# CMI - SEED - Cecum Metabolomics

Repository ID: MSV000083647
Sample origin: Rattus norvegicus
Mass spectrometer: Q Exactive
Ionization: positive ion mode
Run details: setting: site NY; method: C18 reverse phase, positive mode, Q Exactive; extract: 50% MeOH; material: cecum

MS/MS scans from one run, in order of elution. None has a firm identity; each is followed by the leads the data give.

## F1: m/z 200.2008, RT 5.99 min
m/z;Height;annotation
57.070;45;C4H9+
74.097;324;C4H12N+
88.076;184;C4H10NO+
100.076;64;C5H10NO+
102.091;77;C5H12NO+ (loss of C7H14)
117.959;338;
135.970;77;
165.946;38;
200.201;999;precursor
Identity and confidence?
Likely formula C12H25NO ([M+H]+, ion C12H26NO+).
Candidates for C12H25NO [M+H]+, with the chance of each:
N,N-diethyloctanamide, CCCCCCCC(=O)N(CC)CC 0.09
Dodecanamide, CCCCCCCCCCCC(N)=O 0.07
something else 0.84

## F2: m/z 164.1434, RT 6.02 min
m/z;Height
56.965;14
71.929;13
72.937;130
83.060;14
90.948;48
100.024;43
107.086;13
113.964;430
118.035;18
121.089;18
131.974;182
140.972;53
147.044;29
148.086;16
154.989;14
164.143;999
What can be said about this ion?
Likely inorganic or metal-containing ion.

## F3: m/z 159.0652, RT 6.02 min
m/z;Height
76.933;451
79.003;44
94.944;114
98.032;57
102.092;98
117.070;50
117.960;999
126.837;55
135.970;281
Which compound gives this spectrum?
Likely inorganic or metal-containing ion.

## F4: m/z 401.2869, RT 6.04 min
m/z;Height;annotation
115.037;347;C3H8NaO3+
383.334;12;
401.287;999;precursor
Which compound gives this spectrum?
Likely formula C20H42O6 ([M+Na]+, ion C20H42NaO6+). A better scan would help confirm this.

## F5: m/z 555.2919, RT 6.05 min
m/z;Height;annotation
51.964;48;
57.070;84;C4H9+
71.086;107;C5H11+
83.085;87;C6H11+
95.085;74;C7H11+
98.984;245;H4O4P+
109.101;81;C8H13+
127.095;61;
134.145;73;
155.010;999;C3H8O5P+
250.018;66;
313.273;639;C19H37O3+
382.697;72;
410.934;76;
497.892;73;
Which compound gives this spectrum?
Probably LPI 16:0, C25H49O12P, as [M+H-H2O]+.

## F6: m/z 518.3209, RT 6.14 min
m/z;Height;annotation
57.005;43;
57.070;56;C4H9+
71.086;109;C5H11+
85.101;96;C6H13+
86.097;408;C5H12N+
104.107;59;C5H14NO+
146.982;999;C2H5NaO4P+
233.811;68;
252.089;54;
253.064;56;
266.941;59;
294.112;57;
313.273;635;C19H37O3+
459.248;508;C21H41NaO7P+ (loss of C3H9N)
518.323;269;precursor
Annotation?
Probably LPC 16:0, C24H50NO7P, as [M+Na]+.

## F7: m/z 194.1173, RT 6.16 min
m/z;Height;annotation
58.066;175;C3H8N+
70.942;33;
71.952;235;
107.049;39;C7H7O+ (loss of C4H9NO)
111.968;158;
112.967;44;
112.978;82;
129.979;78;
130.966;37;
130.989;85;
135.044;638;C8H7O2+ (loss of C3H9N)
136.047;33;
148.977;61;
194.117;999;precursor
Best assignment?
Likely formula C11H16NO2 ([M]+, ion C11H16NO2+).
Candidates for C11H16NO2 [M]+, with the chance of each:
(4-carboxyphenyl)methyl-trimethylazanium, C[N+](C)(C)Cc1ccc(C(=O)O)cc1 0.48
(3-carboxyphenyl)methyl-trimethylazanium, C[N+](C)(C)Cc1cccc(C(=O)O)c1 0.03
something else 0.49

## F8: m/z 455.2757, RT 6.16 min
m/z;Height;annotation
57.034;49;C3H5O+
57.070;60;C4H9+
62.060;32;
69.070;63;C5H9+
71.086;50;C5H11+
83.086;79;C6H11+
85.101;38;
95.085;39;
97.101;77;C7H13+
98.984;453;H4O4P+
111.117;33;
155.010;999;C3H8O5P+
173.021;129;C3H10O6P+
229.047;106;C6H14O7P+
313.273;93;C19H37O3+
314.277;47;
Best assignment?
A weak lead: LPG O-15:1, C21H43O8P, [M+H]+.

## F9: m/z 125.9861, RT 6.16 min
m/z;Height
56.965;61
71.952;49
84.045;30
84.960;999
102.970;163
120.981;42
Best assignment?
Reads as calcium adduct ion (CaC3H4NO2+).

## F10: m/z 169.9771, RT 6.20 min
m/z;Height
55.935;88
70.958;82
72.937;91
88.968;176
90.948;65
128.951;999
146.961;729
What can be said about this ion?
Likely inorganic or metal-containing ion.

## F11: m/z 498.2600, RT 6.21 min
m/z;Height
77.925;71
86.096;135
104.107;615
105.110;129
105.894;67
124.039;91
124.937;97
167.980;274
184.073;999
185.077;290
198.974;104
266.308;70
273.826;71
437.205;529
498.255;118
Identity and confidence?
Low-mass fragments fit 104.107 C5H14NO+, 86.096 C5H12N+. Candidate ion formulas, none certain: C27H36N3O6+, score 0.29. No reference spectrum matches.

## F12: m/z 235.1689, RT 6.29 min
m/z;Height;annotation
57.070;254;C4H9+
66.967;22;
78.951;17;
179.107;276;C11H15O2+ (loss of C4H8)
211.941;25;
235.169;999;precursor
What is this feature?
Likely formula C15H22O2 ([M+H]+, ion C15H23O2+).
Candidates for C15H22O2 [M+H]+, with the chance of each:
3,5-Ditert-butyl-4-hydroxybenzaldehyde, CC(C)(C)c1cc(C=O)cc(C(C)(C)C)c1O 0.44
3,5-Di-tert-butylsalicylaldehyde, CC(C)(C)c1cc(C=O)c(O)c(C(C)(C)C)c1 0.10
something else 0.46

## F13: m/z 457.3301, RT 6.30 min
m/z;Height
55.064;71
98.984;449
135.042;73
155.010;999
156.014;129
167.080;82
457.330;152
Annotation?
Tentative composition C29H45O4+. A better scan would help confirm this. Some main peaks are unassigned, so the spectrum may be mixed.

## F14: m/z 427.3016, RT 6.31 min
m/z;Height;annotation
70.905;50;
115.037;358;C3H8NaO3+
275.730;54;
427.304;999;precursor
Identity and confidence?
Tentative composition C22H44NaO6+. A better scan would help confirm this.

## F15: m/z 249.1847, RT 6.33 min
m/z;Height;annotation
57.070;104;C4H9+ from *C(C)(C)C
137.060;81;C8H9O2+
170.182;44;
193.122;655;C12H17O2+ from *c1cc(C(C)=O)cc(C(C)(C)C)c1O
231.174;62;C16H23O+ (loss of H2O)
249.185;999;precursor
What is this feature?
[M+H]+ of C16H24O2, probably 3',5'-Bis(tert-butyl)-4'-hydroxyacetophenone, CC(=O)c1cc(C(C)(C)C)c(O)c(C(C)(C)C)c1.
Candidates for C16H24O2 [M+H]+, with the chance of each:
3',5'-Bis(tert-butyl)-4'-hydroxyacetophenone, CC(=O)c1cc(C(C)(C)C)c(O)c(C(C)(C)C)c1 0.76
1-(3,5-ditert-butyl-2-hydroxyphenyl)ethanone, CC(=O)c1cc(C(C)(C)C)cc(C(C)(C)C)c1O 0.03
7-tert-butyl-2,2,8-trimethyl-3,4-dihydrochromen-6-ol, Cc1c2c(cc(O)c1C(C)(C)C)CCC(C)(C)O2 0.03
something else 0.18
